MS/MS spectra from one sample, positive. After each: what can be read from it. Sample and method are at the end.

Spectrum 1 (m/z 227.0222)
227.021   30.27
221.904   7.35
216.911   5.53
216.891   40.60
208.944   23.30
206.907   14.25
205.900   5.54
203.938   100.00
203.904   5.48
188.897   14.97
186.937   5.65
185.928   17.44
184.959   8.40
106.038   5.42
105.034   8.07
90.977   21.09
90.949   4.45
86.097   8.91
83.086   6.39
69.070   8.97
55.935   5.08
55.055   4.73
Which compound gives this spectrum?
Reads as inorganic or metal-containing ion. Elutes at 0.3 min.

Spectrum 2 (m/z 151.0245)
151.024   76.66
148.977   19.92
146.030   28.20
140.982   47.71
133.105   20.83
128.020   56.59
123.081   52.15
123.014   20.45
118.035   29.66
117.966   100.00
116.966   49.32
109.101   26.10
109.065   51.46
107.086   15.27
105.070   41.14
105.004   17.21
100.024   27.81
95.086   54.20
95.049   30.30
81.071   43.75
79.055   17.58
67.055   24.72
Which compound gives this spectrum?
No formula scored well. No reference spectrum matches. Elutes at 0.3 min.

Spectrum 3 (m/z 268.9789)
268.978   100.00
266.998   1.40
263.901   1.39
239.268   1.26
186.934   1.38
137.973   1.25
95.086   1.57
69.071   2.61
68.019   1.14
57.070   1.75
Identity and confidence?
Reads as inorganic or metal-containing ion. This scan alone may not settle the call. Elutes at 0.3 min.

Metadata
MS platform: Q Exactive HF
Preparation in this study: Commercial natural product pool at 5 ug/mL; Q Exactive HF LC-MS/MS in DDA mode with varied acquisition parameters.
Material: commercial natural products pool
Dose: 5 ug/mL
Method: DDA, AGC target 5E6
Project: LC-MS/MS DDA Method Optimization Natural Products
